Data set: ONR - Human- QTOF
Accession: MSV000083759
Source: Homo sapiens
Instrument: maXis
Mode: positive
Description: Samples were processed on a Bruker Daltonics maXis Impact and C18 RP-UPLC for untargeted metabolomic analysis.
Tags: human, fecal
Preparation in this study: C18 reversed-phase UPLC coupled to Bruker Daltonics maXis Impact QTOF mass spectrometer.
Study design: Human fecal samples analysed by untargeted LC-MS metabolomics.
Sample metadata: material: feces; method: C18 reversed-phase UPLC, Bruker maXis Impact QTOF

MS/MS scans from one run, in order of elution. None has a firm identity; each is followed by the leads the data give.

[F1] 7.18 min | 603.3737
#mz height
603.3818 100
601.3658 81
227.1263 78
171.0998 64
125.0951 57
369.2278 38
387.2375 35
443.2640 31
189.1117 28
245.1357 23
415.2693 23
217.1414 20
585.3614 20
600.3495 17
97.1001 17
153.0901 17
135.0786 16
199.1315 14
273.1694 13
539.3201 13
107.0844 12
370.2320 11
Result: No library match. Formula: undetermined. Small ions: 125.0951 C8H13O+, 107.0844 C8H11+, 97.1001 C7H13+.

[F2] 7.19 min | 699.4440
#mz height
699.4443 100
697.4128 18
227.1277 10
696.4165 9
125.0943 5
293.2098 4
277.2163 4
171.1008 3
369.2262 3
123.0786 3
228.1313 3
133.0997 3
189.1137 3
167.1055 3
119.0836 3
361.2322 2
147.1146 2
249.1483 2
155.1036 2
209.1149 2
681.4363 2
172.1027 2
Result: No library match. Formula: undetermined. Small ions: 171.1008 C9H15O3+, 147.1146 C11H15+, 133.0997 C10H13+, 119.0836 C9H11+.

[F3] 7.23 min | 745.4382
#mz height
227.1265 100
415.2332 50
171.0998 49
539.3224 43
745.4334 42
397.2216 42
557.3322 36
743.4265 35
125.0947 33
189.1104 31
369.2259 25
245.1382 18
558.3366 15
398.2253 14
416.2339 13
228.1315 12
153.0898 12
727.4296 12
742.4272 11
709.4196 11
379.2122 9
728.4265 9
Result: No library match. Formula candidates: C42H62N2NaO8+, score 0.26.

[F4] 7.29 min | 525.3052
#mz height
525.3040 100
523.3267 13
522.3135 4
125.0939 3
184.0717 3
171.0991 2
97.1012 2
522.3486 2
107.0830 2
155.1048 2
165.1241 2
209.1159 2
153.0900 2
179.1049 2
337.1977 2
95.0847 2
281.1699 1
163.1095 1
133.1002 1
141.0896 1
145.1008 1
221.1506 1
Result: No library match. Formula: undetermined. Small ions: 133.1002 C10H13+, 97.1012 C7H13+, 95.0847 C7H11+.

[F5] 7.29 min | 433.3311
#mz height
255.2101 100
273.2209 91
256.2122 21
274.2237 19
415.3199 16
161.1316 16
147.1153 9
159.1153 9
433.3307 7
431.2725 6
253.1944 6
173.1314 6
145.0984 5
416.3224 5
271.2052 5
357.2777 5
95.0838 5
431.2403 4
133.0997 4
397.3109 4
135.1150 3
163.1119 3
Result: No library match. Formula: undetermined. Small ions: 173.1314 C13H17+, 161.1316 C12H17+, 159.1153 C12H15+, 147.1153 C11H15+.

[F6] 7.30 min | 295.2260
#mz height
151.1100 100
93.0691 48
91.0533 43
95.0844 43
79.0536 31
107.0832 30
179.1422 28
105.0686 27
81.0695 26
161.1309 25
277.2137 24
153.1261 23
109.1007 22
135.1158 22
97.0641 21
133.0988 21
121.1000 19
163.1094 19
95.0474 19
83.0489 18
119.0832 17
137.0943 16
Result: Ion C18H31O3+, likely [M+H]+ of C18H30O3; structure open.
Assigned peaks: 79.0536: C6H7+; 81.0695: C6H9+; 83.0489: C5H7O+; 91.0533: C7H7+; 93.0691: C7H9+; 95.0474: C6H7O+; 95.0844: C7H11+; 97.0641: C6H9O+; 105.0686: C8H9+; 109.1007: C8H13+; 121.1000: C9H13+; 133.0988: C10H13+; 135.1158: C10H15+; 137.0943: C9H13O+; 151.1100: C10H15O+; 153.1261: C10H17O+; 161.1309: C12H17+; 163.1094: C11H15O+; 179.1422: C12H19O+; 277.2137: C18H29O2+ (H2O lost)

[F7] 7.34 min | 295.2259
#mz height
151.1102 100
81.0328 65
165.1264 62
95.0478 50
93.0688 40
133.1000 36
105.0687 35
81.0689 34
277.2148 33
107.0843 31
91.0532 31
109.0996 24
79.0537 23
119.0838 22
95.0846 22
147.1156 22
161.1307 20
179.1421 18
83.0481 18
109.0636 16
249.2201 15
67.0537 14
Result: A weak lead: FA 18:3;O, C18H30O3, [M+H]+.
Assigned peaks: 67.0537: C5H7+; 79.0537: C6H7+; 81.0328: C5H5O+; 81.0689: C6H9+; 83.0481: C5H7O+; 91.0532: C7H7+; 93.0688: C7H9+; 95.0478: C6H7O+; 95.0846: C7H11+; 105.0687: C8H9+; 107.0843: C8H11+; 109.0636: C7H9O+; 109.0996: C8H13+; 119.0838: C9H11+; 133.1000: C10H13+; 147.1156: C11H15+; 151.1102: C10H15O+; 161.1307: C12H17+; 165.1264: C11H17O+; 179.1421: C12H19O+; 249.2201: C17H29O+ (CH2O2 lost); 277.2148: C18H29O2+ (H2O lost)

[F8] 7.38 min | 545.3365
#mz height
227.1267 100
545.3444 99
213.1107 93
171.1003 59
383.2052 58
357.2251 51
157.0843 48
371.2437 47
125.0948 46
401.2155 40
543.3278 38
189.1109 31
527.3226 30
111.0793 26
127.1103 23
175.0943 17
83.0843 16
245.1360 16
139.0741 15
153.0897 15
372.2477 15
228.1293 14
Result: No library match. Formula candidates: C34H45N2O4+, score 0.78. If right, neutral C34H44N2O4, [M+H]+. Under C34H45N2O4+: peaks explained: 527.3226 C34H43N2O3+, 371.2437 C26H31N2+, 227.1267 C12H19O4+, 213.1107 C11H17O4+, 189.1109 C9H17O4+, 175.0943 C8H15O4+, 171.1003 C9H15O3+, 157.0843 C8H13O3+, 153.0897 C9H13O2+, 139.0741 C8H11O2+, 127.1103 C8H15O+, 125.0948 C8H13O+, 111.0793 C7H11O+, 83.0843 C6H11+. Losses from the precursor: H2O to 527.3226.

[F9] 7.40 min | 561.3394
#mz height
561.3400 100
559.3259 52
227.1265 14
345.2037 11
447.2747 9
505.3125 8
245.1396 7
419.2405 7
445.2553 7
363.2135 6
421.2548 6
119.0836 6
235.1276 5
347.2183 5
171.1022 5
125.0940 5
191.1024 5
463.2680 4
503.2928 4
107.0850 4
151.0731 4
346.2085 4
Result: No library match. Formula: undetermined. Small ions: 119.0836 C9H11+, 107.0850 C8H11+.

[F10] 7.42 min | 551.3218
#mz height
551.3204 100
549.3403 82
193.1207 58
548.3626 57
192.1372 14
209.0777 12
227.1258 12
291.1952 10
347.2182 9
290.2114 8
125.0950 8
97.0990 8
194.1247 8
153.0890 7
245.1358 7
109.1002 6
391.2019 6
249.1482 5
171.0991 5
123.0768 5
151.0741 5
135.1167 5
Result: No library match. Formula: undetermined. Small ions: 109.1002 C8H13+.

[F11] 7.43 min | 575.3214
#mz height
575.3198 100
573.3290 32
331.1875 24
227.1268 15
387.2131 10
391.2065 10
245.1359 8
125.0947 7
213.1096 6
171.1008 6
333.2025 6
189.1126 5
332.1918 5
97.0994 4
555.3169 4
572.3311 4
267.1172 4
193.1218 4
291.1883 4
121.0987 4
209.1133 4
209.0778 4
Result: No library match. Formula: undetermined. Small ions: 171.1008 C9H15O3+, 97.0994 C7H13+.

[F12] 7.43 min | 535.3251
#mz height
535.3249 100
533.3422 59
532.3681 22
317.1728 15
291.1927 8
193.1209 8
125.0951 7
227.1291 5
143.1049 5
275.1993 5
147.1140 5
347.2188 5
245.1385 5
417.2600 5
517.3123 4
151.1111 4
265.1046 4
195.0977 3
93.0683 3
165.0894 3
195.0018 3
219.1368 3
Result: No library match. Formula: undetermined. Small ions: 151.1111 C10H15O+, 125.0951 C8H13O+, 93.0683 C7H9+.

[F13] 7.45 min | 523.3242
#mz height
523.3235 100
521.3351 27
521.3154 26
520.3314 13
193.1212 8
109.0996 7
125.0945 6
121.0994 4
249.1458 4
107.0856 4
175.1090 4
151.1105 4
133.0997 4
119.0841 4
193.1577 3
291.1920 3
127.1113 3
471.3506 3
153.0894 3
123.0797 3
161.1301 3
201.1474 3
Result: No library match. Formula: undetermined. Small ions: 161.1301 C12H17+, 151.1105 C10H15O+, 133.0997 C10H13+, 127.1113 C8H15O+, 123.0797 C8H11O+, 121.0994 C9H13+, 119.0841 C9H11+, 109.0996 C8H13+.

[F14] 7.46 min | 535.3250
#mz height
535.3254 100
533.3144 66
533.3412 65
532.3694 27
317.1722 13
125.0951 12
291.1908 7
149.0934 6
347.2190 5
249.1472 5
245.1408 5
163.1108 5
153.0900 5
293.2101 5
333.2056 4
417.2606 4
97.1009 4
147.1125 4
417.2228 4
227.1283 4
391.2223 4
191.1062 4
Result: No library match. Formula: undetermined. Small ions: 163.1108 C11H15O+, 125.0951 C8H13O+, 97.1009 C7H13+.

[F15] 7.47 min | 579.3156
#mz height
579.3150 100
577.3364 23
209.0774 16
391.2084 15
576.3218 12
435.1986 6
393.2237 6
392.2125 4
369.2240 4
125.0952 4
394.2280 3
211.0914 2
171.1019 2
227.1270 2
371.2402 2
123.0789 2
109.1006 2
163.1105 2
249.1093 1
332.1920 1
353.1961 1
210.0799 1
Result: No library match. Formula: undetermined. Small ions: 163.1105 C11H15O+, 125.0952 C8H13O+, 109.1006 C8H13+.

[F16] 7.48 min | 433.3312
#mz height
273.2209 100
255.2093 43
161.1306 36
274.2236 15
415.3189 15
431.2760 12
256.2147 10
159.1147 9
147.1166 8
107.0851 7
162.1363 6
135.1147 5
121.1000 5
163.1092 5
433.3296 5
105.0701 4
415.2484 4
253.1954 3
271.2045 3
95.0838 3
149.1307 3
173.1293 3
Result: Ion C27H45O4+, likely [M+H]+ of C27H44O4; structure open.

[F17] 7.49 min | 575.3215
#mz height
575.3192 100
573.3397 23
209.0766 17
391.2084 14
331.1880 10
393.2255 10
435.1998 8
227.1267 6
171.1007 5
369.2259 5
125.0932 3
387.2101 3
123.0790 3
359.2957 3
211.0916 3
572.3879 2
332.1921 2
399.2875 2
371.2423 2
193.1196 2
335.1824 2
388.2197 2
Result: Tentative composition C33H43N4O5+. This ion alone may not settle the call.
Assigned peaks: 123.0790: C8H11O+; 171.1007: C9H15O3+; 193.1196: C12H17O2+; 209.0766: C9H11N3O3+•; 369.2259: C21H29N4O2+; 387.2101: C21H29N3O4+•; 388.2197: C21H30N3O4+; 391.2084: C23H27N4O2+; 393.2255: C23H29N4O2+; 435.1998: C24H27N4O4+; 575.3192: C33H43N4O5+ (precursor)

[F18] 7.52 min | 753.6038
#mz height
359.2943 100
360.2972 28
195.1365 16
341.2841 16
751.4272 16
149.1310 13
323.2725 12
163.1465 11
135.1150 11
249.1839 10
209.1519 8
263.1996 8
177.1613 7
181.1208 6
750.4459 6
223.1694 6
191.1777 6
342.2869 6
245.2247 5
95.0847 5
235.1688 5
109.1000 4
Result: The ion is C48H81O6+.

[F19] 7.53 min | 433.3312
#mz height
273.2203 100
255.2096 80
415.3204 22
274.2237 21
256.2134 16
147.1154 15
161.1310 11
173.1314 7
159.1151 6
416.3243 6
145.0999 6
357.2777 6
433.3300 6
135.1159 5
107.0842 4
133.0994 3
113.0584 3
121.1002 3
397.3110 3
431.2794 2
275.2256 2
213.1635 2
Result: The ion is C27H45O4+.

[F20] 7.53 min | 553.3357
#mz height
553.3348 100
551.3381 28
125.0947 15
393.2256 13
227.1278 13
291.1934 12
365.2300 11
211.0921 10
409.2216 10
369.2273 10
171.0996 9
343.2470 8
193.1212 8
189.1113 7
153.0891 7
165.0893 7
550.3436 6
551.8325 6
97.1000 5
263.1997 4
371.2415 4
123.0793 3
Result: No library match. Formula: undetermined. Small ions: 97.1000 C7H13+.

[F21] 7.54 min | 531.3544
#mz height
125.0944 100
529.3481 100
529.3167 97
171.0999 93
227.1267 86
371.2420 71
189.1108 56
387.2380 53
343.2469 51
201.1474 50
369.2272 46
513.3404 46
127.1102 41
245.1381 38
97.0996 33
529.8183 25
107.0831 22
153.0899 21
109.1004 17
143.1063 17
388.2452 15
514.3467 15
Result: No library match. Formula: undetermined. Losses from the precursor: H2O to 513.3404. Small ions: 109.1004 C8H13+, 97.0996 C7H13+.

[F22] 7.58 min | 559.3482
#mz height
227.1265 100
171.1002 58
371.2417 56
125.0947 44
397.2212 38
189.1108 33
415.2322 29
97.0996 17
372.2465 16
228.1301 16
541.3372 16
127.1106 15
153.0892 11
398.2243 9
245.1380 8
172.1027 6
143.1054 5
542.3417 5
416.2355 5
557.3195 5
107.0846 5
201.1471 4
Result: Tentative composition C29H51O10+.
Assigned peaks: 97.0996: C7H13+; 107.0846: C8H11+; 125.0947: C8H13O+; 127.1106: C8H15O+; 143.1054: C8H15O2+; 153.0892: C9H13O2+; 171.1002: C9H15O3+; 189.1108: C9H17O4+; 201.1471: C11H21O3+; 227.1265: C12H19O4+
